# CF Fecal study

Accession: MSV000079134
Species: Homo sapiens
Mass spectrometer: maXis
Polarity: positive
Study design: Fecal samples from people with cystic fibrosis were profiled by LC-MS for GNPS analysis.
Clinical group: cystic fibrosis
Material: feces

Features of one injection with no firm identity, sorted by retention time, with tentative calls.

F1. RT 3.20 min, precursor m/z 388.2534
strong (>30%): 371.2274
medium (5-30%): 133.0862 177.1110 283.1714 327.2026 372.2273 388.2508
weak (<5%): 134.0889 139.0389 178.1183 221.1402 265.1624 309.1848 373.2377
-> Likely Octaethylene glycol, OCCOCCOCCOCCOCCOCCOCCOCCO (C16H34O9, [M+NH4]+). Class: Organooxygen compounds.
Annotated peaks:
  388.2508 C16H38NO9+ precursor
  371.2274 C16H35O9+
  327.2026 C14H31O8+ (piece *OCCOCCOCCOCCOCCOCCOCCO)
  139.0389 C7H7O3+
Candidates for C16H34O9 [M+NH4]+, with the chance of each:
  Octaethylene glycol, OCCOCCOCCOCCOCCOCCOCCOCCO 0.88
  not listed 0.12

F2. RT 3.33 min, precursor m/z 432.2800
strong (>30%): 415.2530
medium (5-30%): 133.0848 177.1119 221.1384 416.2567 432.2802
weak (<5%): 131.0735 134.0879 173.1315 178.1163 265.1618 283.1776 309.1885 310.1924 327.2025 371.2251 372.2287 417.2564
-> Likely Nonaethylene glycol, OCCOCCOCCOCCOCCOCCOCCOCCOCCO (C18H38O10, [M+NH4]+). Class: Organooxygen compounds.
Annotated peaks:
  432.2802 C18H42NO10+ precursor
  415.2530 C18H39O10+
  327.2025 C14H31O8+ (piece *OCCOCCOCCOCCOCCOCCOCCO)
Candidates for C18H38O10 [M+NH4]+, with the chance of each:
  Nonaethylene glycol, OCCOCCOCCOCCOCCOCCOCCOCCOCCO 0.86
  not listed 0.14

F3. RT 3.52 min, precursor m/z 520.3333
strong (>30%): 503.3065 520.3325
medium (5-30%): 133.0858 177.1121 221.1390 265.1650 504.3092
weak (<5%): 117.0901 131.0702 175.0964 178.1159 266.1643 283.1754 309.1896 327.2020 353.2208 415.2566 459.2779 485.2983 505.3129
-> Likely undecaethylene glycol, OCCOCCOCCOCCOCCOCCOCCOCCOCCOCCOCCO (C22H46O12, [M+NH4]+). Class: Organooxygen compounds.
Annotated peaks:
  520.3325 C22H50NO12+ precursor
  503.3065 C22H47O12+
  265.1650 C12H25O6+ (piece *CCOCCOCCOCCOCCOCCO)
Candidates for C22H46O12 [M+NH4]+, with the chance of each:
  undecaethylene glycol, OCCOCCOCCOCCOCCOCCOCCOCCOCCOCCOCCO 0.85
  not listed 0.15

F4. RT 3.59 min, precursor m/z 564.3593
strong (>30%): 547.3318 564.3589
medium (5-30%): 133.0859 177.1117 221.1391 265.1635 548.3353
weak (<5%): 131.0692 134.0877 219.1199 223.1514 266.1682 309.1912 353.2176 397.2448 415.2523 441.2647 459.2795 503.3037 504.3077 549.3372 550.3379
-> Likely dodecaethylene glycol, OCCOCCOCCOCCOCCOCCOCCOCCOCCOCCOCCOCCO (C24H50O13, [M+NH4]+). Class: Organooxygen compounds.
Annotated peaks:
  564.3589 C24H54NO13+ precursor
  547.3318 C24H51O13+
  503.3037 C22H47O12+ (piece *OCCOCCOCCOCCOCCOCCOCCOCCOCCOCCOCCO)
  459.2795 C20H43O11+ (piece *OCCOCCOCCOCCOCCOCCOCCOCCOCCOCCO)
  265.1635 C12H25O6+ (piece *CCOCCOCCOCCOCCOCCO)
Candidates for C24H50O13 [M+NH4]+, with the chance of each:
  dodecaethylene glycol, OCCOCCOCCOCCOCCOCCOCCOCCOCCOCCOCCOCCO 0.81
  not listed 0.19

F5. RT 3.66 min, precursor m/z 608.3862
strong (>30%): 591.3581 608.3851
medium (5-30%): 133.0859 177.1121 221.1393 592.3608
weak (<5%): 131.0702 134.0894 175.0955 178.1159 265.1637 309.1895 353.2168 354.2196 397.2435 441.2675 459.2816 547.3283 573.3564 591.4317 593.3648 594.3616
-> Likely HO-PEG13-OH, OCCOCCOCCOCCOCCOCCOCCOCCOCCOCCOCCOCCOCCO (C26H54O14, [M+NH4]+).
Annotated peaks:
  608.3851 C26H58NO14+ precursor
  591.3581 C26H55O14+
  309.1895 C14H29O7+ (piece *CCOCCOCCOCCOCCOCCOCCO)
  265.1637 C12H25O6+ (piece *CCOCCOCCOCCOCCOCCO)
Candidates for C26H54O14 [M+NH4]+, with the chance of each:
  HO-PEG13-OH, OCCOCCOCCOCCOCCOCCOCCOCCOCCOCCOCCOCCOCCO 0.74
  not listed 0.26

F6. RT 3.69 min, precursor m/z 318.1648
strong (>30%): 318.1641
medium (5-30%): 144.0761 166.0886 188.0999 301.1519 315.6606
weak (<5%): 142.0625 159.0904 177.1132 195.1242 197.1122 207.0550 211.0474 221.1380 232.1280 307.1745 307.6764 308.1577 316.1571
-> Best ion formula, uncertain: C13H24N3O6+. This spectrum alone may not be enough to confirm it.

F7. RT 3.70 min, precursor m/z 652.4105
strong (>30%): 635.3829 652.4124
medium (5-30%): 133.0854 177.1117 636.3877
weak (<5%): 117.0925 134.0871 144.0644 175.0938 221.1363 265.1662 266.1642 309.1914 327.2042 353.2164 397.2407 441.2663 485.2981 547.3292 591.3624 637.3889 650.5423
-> Likely HO-PEG14-OH, OCCOCCOCCOCCOCCOCCOCCOCCOCCOCCOCCOCCOCCOCCO (C28H58O15, [M+NH4]+). Class: Organooxygen compounds.
Annotated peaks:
  652.4124 C28H62NO15+ precursor
  635.3829 C28H59O15+
  353.2164 C16H33O8+ (piece *CCOCCOCCOCCOCCOCCOCCOCCO)
  309.1914 C14H29O7+ (piece *CCOCCOCCOCCOCCOCCOCCO)
Candidates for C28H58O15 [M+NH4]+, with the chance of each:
  HO-PEG14-OH, OCCOCCOCCOCCOCCOCCOCCOCCOCCOCCOCCOCCOCCOCCO 0.80
  not listed 0.20

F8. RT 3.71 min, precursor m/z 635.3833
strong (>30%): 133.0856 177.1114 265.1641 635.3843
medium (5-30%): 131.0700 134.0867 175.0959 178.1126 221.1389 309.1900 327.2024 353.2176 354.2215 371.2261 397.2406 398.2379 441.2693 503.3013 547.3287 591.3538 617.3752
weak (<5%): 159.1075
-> Tentatively HO-PEG14-OH, OCCOCCOCCOCCOCCOCCOCCOCCOCCOCCOCCOCCOCCOCCO (C28H58O15, [M+H]+). Class: Organooxygen compounds.
Annotated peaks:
  635.3843 C28H59O15+ precursor
  617.3752 C28H57O14+
  591.3538 C26H55O14+
  547.3287 C24H51O13+
  441.2693 C20H41O10+
  397.2406 C18H37O9+
  371.2261 C16H35O9+
  353.2176 C16H33O8+
  327.2024 C14H31O8+
  309.1900 C14H29O7+
  265.1641 C12H25O6+
  175.0959 C8H15O4+
  131.0700 C6H11O3+
Candidates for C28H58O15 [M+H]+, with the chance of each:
  HO-PEG14-OH, OCCOCCOCCOCCOCCOCCOCCOCCOCCOCCOCCOCCOCCOCCO 0.56
  not listed 0.44

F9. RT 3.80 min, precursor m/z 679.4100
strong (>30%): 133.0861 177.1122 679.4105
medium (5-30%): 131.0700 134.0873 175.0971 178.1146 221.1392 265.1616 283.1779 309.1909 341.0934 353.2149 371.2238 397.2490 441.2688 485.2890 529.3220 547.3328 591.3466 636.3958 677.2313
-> Tentatively HO-PEG15-OH, OCCOCCOCCOCCOCCOCCOCCOCCOCCOCCOCCOCCOCCOCCOCCO (C30H62O16, [M+H]+). Class: Organooxygen compounds.
Annotated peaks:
  679.4105 C30H63O16+ precursor
  547.3328 C24H51O13+
  529.3220 C24H49O12+
  441.2688 C20H41O10+
  371.2238 C23H31O4+
  353.2149 C16H33O8+
  309.1909 C14H29O7+
  175.0971 C8H15O4+
  131.0700 C6H11O3+
Candidates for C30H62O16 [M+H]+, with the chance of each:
  HO-PEG15-OH, OCCOCCOCCOCCOCCOCCOCCOCCOCCOCCOCCOCCOCCOCCOCCO 0.55
  not listed 0.45

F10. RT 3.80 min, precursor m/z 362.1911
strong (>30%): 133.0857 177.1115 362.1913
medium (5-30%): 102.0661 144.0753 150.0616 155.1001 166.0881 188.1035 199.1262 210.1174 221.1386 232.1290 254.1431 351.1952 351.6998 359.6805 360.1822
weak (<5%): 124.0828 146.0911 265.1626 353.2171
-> By mass alone: 146.0911 C5H12N3O2+, 144.0753 C5H10N3O2+.

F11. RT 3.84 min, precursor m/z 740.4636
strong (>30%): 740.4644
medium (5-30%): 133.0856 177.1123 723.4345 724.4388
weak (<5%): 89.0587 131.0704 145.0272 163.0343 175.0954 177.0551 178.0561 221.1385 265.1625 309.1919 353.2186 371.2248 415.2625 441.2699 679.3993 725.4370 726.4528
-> Tentatively HO-PEG16-OH, OCCOCCOCCOCCOCCOCCOCCOCCOCCOCCOCCOCCOCCOCCOCCOCCO (C32H66O17, [M+NH4]+). Class: Organooxygen compounds.
Annotated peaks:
  740.4644 C32H70NO17+ precursor
  723.4345 C32H67O17+
  353.2186 C16H33O8+
  309.1919 C14H29O7+
  265.1625 C12H25O6+
  177.0551 C10H9O3+
  175.0954 C8H15O4+
  145.0272 C9H5O2+
  131.0704 C6H11O3+
  89.0587 C4H9O2+
Candidates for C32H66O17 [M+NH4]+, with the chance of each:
  HO-PEG16-OH, OCCOCCOCCOCCOCCOCCOCCOCCOCCOCCOCCOCCOCCOCCOCCOCCO 0.65
  not listed 0.35

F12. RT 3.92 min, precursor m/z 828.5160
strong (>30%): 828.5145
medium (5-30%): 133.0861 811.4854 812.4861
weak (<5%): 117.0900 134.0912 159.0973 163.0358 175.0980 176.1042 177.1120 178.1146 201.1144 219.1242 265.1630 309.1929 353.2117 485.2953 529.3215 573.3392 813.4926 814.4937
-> Best ion formula, uncertain: C36H78NO19+. This scan alone may not settle the call.
Annotated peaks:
  828.5145 C36H78NO19+ precursor
  812.4861 C35H74NO19+
  811.4854 C36H75O19+
  353.2117 C23H29O3+
  265.1630 C12H25O6+
  219.1242 C10H19O5+
  117.0900 C6H13O2+

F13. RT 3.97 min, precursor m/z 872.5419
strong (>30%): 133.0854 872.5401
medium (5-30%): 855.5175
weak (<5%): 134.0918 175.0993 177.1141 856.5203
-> Ion C38H82NO20+, likely [M+NH4]+ of C38H78O20; structure open. Class: Organooxygen compounds.
Annotated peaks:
  872.5401 C38H82NO20+ precursor
  855.5175 C38H79O20+
Candidates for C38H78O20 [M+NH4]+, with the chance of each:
  OCCOCCOCCOCCOCCOCCOCCOCCOCCOCCOCCOCCOCCOCCOCCOCCOCCOCCOCCO 0.47
  not listed 0.53

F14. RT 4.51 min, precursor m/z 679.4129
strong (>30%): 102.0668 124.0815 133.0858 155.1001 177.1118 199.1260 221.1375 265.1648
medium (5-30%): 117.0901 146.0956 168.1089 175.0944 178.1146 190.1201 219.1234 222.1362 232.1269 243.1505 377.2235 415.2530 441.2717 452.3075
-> Tentatively HO-PEG15-OH, OCCOCCOCCOCCOCCOCCOCCOCCOCCOCCOCCOCCOCCOCCOCCO (C30H62O16, [M+H]+). Class: Organooxygen compounds.
Annotated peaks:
  441.2717 C20H41O10+
  415.2530 C18H39O10+
  265.1648 C12H25O6+
  219.1234 C10H19O5+
  117.0901 C6H13O2+
Candidates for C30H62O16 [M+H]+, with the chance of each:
  HO-PEG15-OH, OCCOCCOCCOCCOCCOCCOCCOCCOCCOCCOCCOCCOCCOCCOCCO 0.58
  not listed 0.42

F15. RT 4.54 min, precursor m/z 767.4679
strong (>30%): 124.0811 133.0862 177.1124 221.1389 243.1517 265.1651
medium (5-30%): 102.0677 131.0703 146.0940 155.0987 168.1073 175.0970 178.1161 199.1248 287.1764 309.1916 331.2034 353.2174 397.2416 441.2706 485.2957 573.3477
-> Tentatively HO-PEG17-OH, OCCOCCOCCOCCOCCOCCOCCOCCOCCOCCOCCOCCOCCOCCOCCOCCOCCO (C34H70O18, [M+H]+). Class: Organooxygen compounds.
Annotated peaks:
  573.3477 C26H53O13+
  485.2957 C22H45O11+
  441.2706 C20H41O10+
  397.2416 C18H37O9+
  353.2174 C16H33O8+
  331.2034 C24H27O+
  309.1916 C14H29O7+
  265.1651 C12H25O6+
  175.0970 C8H15O4+
  131.0703 C6H11O3+
Candidates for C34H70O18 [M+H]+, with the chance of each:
  HO-PEG17-OH, OCCOCCOCCOCCOCCOCCOCCOCCOCCOCCOCCOCCOCCOCCOCCOCCOCCO 0.68
  not listed 0.32
